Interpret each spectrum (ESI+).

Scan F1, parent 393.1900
95.049 -> I=8 C6H7O+
95.086 -> I=10 C7H11+
107.085 -> I=9 C8H11+
119.085 -> I=8 C9H11+
121.065 -> I=9 C8H9O+
121.101 -> I=9 C9H13+
145.101 -> I=10 C11H13+
301.140 -> I=23
329.174 -> I=11 C20H25O4+ (loss of CH2O2 + H2O)
357.170 -> I=14 C21H25O5+ (loss of 2 H2O)
375.178 -> I=19
375.217 -> I=10
376.180 -> I=8
393.188 -> I=100 C21H29O7+ precursor
Interpretation: Likely formula C21H28O7 ([M+H]+, ion C21H29O7+). (p = 0.88). Observed at 7.1 min.

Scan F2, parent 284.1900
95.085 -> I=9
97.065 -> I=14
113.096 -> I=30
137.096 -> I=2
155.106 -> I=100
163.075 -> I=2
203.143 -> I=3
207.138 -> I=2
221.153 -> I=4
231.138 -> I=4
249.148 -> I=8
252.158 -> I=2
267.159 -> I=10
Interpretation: Low-mass fragments fit 95.085 C7H11+. No formula scored well. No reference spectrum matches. Observed at 7.5 min.

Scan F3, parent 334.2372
93.070 -> I=6 C7H9+
139.075 -> I=10 C8H11O2+
232.169 -> I=14 C15H22NO+
248.163 -> I=7 C15H22NO2+ (loss of C5H10O)
260.164 -> I=86 C16H22NO2+ (loss of C4H10O)
271.168 -> I=7 C18H23O2+ (loss of C2H9NO)
293.171 -> I=34
299.128 -> I=5
299.164 -> I=20
316.194 -> I=8
316.226 -> I=100 C20H30NO2+ (loss of H2O)
317.137 -> I=7
317.174 -> I=19
334.237 -> I=38 C20H32NO3+ precursor
Interpretation: Likely formula C20H31NO3 ([M+H]+, ion C20H32NO3+). (p = 0.70). Observed at 7.9 min.

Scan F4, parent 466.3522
93.070 -> I=11 C7H9+
95.085 -> I=11 C7H11+
107.085 -> I=14 C8H11+
109.065 -> I=11 C7H9O+
110.096 -> I=100 C7H12N+
138.127 -> I=10 C9H16N+
145.101 -> I=9 C11H13+
159.116 -> I=10 C12H15+
326.163 -> I=10
416.315 -> I=68 C26H42NO3+ (loss of CH6O2)
431.198 -> I=15
434.326 -> I=26 C26H44NO4+ (loss of CH4O)
449.217 -> I=11
466.350 -> I=53 C27H48NO5+ precursor
Interpretation: Ion formula probably C27H48NO5+. (p = 0.88). Observed at 8.0 min.

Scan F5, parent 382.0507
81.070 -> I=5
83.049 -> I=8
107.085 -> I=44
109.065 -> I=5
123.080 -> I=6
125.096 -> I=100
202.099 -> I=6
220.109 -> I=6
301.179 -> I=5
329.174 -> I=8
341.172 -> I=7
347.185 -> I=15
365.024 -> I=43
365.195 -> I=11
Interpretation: Neutral losses: NH3 to 365.024. Low-mass fragments fit 125.096 C8H13O+, 123.080 C8H11O+, 109.065 C7H9O+, 107.085 C8H11+, 83.049 C5H7O+, 81.070 C6H9+. Candidate ion formulas, none certain: C17H17ClNO5S+ 0.45. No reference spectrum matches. Observed at 8.3 min.

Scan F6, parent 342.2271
81.070 -> I=3
85.029 -> I=5 C4H5O2+
95.085 -> I=8 C7H11+
119.085 -> I=5 C9H11+
121.101 -> I=6 C9H13+
191.106 -> I=3
209.117 -> I=60 C12H17O3+
237.112 -> I=100
255.122 -> I=26 C13H19O5+ (loss of C5H13N)
293.174 -> I=22 C17H25O4+ (loss of CH7NO)
301.140 -> I=5
301.170 -> I=4
307.191 -> I=4 C18H27O4+ (loss of H2O + NH3)
311.184 -> I=40 C17H27O5+ (loss of CH5N)
Interpretation: Likely formula C18H28O5 ([M+NH4]+, ion C18H32NO5+). (p = 0.82). Observed at 9.2 min.

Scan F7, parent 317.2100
81.070 -> I=16 C6H9+
95.085 -> I=19 C7H11+
107.049 -> I=40 C7H7O+
107.085 -> I=19 C8H11+
109.101 -> I=16 C8H13+
119.085 -> I=20 C9H11+
121.101 -> I=27 C9H13+
133.101 -> I=16 C10H13+
145.101 -> I=20 C11H13+
159.117 -> I=19 C12H15+
271.168 -> I=17 C18H23O2+ (loss of C2H6O)
299.163 -> I=40
299.200 -> I=33 C20H27O2+ (loss of H2O)
317.212 -> I=100 C20H29O3+ precursor
Interpretation: Composition C20H29O3+; not identified further. (p = 1.00). Observed at 9.4 min.

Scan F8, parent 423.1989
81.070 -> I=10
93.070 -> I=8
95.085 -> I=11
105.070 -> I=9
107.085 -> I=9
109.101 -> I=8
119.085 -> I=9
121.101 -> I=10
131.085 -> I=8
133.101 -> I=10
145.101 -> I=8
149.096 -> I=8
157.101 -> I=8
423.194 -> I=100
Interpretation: Low-mass fragments fit 149.096 C10H13O+, 145.101 C11H13+, 133.101 C10H13+, 131.085 C10H11+, 121.101 C9H13+, 119.085 C9H11+, 109.101 C8H13+, 107.085 C8H11+, 105.070 C8H9+, 95.085 C7H11+, 93.070 C7H9+, 81.070 C6H9+. Candidate ion formulas, none certain: C20H32NaO8+ 0.14. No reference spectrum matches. Observed at 9.5 min.

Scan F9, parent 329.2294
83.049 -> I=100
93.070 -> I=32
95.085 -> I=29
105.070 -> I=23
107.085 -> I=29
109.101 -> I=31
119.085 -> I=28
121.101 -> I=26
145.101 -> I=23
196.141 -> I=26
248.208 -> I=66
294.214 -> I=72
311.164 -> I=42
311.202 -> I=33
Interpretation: Composition C16H34NaO5+; not identified further. This ion alone may not settle the call. Observed at 9.6 min.

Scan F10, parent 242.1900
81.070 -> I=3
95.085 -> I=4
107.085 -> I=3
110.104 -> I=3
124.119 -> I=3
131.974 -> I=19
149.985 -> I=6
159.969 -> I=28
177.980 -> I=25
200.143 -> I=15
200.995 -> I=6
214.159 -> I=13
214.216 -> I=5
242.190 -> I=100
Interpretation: Composition C17H24N+; not identified further. A better scan would help confirm this. Observed at 9.9 min.

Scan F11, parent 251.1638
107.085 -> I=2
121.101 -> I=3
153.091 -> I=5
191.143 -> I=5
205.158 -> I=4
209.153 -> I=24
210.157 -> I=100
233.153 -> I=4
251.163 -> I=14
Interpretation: Composition C15H23O3+; not identified further. Some main peaks are unassigned, so the spectrum may be mixed. Observed at 10.3 min.

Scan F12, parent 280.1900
81.070 -> I=4 C6H9+
90.977 -> I=3
93.070 -> I=4 C7H9+
95.085 -> I=12 C7H11+
99.080 -> I=3 C6H11O+
105.070 -> I=4 C8H9+
109.101 -> I=9 C8H13+
119.085 -> I=4 C9H11+
137.096 -> I=4 C9H13O+
196.061 -> I=3
205.157 -> I=4 C14H21O+ (loss of C2H5NO2)
224.128 -> I=27 C12H18NO3+ (loss of C4H8)
263.201 -> I=6
280.191 -> I=100 C16H26NO3+ precursor
Interpretation: Ion formula probably C16H26NO3+. (p = 0.79). Observed at 10.3 min.

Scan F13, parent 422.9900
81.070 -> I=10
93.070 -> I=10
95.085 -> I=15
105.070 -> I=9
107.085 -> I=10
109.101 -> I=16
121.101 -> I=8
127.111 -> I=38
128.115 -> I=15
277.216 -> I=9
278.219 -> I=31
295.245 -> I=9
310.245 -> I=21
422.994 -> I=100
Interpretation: Low-mass fragments fit 127.111 C8H15O+, 121.101 C9H13+, 109.101 C8H13+, 107.085 C8H11+, 105.070 C8H9+, 95.085 C7H11+, 93.070 C7H9+, 81.070 C6H9+. No formula scored well. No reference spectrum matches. Observed at 11.1 min.

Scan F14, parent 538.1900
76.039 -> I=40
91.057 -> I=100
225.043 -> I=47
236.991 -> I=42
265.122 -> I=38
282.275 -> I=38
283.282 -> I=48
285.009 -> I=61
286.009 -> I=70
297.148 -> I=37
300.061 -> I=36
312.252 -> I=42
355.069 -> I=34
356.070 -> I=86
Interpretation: Low-mass fragments fit 76.039 C2H6NO2+. No formula scored well. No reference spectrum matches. Observed at 11.1 min.

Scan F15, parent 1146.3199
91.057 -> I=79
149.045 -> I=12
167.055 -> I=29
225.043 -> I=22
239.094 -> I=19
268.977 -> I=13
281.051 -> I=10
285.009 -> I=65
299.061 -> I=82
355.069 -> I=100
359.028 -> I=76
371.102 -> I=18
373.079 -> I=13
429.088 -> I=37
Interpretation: Likely siloxane background ion. (p = 0.95). Observed at 11.2 min.

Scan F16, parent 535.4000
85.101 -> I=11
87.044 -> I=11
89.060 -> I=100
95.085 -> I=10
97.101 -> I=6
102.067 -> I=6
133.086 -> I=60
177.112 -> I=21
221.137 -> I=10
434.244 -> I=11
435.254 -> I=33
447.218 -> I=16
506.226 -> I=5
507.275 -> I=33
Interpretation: Low-mass fragments fit 133.086 C6H13O3+, 97.101 C7H13+, 95.085 C7H11+, 89.060 C4H9O2+, 87.044 C4H7O2+, 85.101 C6H13+. Often a marker: 133.086 (polyethylene glycol unit), 89.060 (polyethylene glycol unit); isomers are possible. No formula scored well. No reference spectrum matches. Observed at 11.7 min.

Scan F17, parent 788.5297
81.070 -> I=4 C6H9+
83.086 -> I=8 C6H11+
85.101 -> I=17 C6H13+
87.044 -> I=12 C4H7O2+
89.060 -> I=100
93.070 -> I=4 C7H9+
95.086 -> I=4
97.101 -> I=12 C7H13+
117.091 -> I=8 C6H13O2+
133.086 -> I=51
177.112 -> I=18
184.073 -> I=11 C9H12O4+•
307.225 -> I=11
313.272 -> I=4
Interpretation: Ion formula probably C45H74NO10+. (p = 0.57). Observed at 11.7 min.

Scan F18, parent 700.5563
83.085 -> I=7 C6H11+
85.101 -> I=18 C6H13+
87.044 -> I=9 C4H7O2+
89.060 -> I=100 C4H9O2+
97.101 -> I=12 C7H13+
105.000 -> I=13
111.117 -> I=6 C8H15+
117.091 -> I=8 C6H13O2+
133.086 -> I=55 C6H13O3+
177.112 -> I=20 C8H17O4+
313.308 -> I=4
357.336 -> I=4
683.527 -> I=5 C36H75O11+ (loss of NH3)
700.560 -> I=4 C36H78NO11+ precursor
Interpretation: [M+NH4]+ of C36H74O11; a weak lead is CCCCCCCCCCCCCCCCOCCOCCOCCOCCOCCOCCOCCOCCOCCOCCO or something close to it. Class: Organooxygen compounds. (p = 0.50). Observed at 11.8 min.
Possible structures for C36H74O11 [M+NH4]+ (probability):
- CCCCCCCCCCCCCCCCOCCOCCOCCOCCOCCOCCOCCOCCOCCOCCO 0.50
- not listed 0.50

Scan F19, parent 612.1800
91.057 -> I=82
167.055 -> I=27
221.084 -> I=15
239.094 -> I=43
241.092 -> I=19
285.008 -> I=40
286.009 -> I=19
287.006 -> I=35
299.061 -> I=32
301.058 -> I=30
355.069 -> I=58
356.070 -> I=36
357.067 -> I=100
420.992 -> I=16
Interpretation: No formula scored well. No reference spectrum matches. Observed at 12.0 min.

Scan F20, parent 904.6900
83.085 -> I=2
85.101 -> I=19 C6H13+
87.044 -> I=16 C4H7O2+
89.060 -> I=100 C4H9O2+
97.101 -> I=6 C7H13+
111.117 -> I=3
117.091 -> I=9 C6H13O2+
131.070 -> I=5 C6H11O3+
133.086 -> I=53 C6H13O3+
161.117 -> I=2
177.112 -> I=14 C8H17O4+
341.341 -> I=2
447.343 -> I=2
904.689 -> I=2 C46H98NO15+ precursor
Interpretation: Likely formula C46H94O15 ([M+NH4]+, ion C46H98NO15+). Class: Organooxygen compounds. (p = 0.88). Observed at 12.4 min.
Possible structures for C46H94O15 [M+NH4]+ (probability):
- CCCCCCCCCCCCCCCCCCOCCOCCOCCOCCOCCOCCOCCOCCOCCOCCOCCOCCOCCOCCO 0.48
- not listed 0.52

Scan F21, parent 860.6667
81.070 -> I=6 C6H9+
85.101 -> I=14 C6H13+
87.044 -> I=18 C4H7O2+
89.060 -> I=100 C4H9O2+
95.085 -> I=6 C7H11+
107.017 -> I=4
117.091 -> I=5 C6H13O2+
133.086 -> I=50 C6H13O3+
177.112 -> I=14 C8H17O4+
416.340 -> I=4
495.737 -> I=4
609.988 -> I=4
634.453 -> I=7
747.996 -> I=4
Interpretation: [M+NH4]+ of C44H90O14; a weak lead is CCCCCCCCCCCCCCCCCCOCCOCCOCCOCCOCCOCCOCCOCCOCCOCCOCCOCCOCCO or something close to it. Class: Organooxygen compounds. (p = 0.59). Observed at 12.4 min.
Possible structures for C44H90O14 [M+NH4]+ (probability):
- CCCCCCCCCCCCCCCCCCOCCOCCOCCOCCOCCOCCOCCOCCOCCOCCOCCOCCOCCO 0.59
- not listed 0.41

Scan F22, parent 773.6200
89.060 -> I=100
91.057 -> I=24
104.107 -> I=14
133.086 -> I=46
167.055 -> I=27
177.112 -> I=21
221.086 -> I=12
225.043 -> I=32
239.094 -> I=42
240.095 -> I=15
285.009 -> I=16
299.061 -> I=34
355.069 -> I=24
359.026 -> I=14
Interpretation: Low-mass fragments fit 133.086 C6H13O3+, 104.107 C5H14NO+, 89.060 C4H9O2+. Often a marker: 133.086 (polyethylene glycol unit), 89.060 (polyethylene glycol unit); isomers are possible. No formula scored well. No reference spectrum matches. Observed at 12.5 min.

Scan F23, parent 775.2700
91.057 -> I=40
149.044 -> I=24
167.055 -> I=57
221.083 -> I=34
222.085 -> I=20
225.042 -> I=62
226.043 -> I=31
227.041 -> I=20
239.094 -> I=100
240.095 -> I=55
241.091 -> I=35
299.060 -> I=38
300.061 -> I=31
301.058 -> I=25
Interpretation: Low-mass fragments fit 149.044 C5H9O5+. No formula scored well. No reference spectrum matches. Observed at 12.7 min.

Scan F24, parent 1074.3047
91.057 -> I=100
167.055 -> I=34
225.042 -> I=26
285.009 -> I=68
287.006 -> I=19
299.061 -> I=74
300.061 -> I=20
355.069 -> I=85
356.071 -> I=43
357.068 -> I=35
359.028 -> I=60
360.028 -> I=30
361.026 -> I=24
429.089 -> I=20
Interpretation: Likely siloxane background ion. (p = 0.95). Observed at 13.0 min.
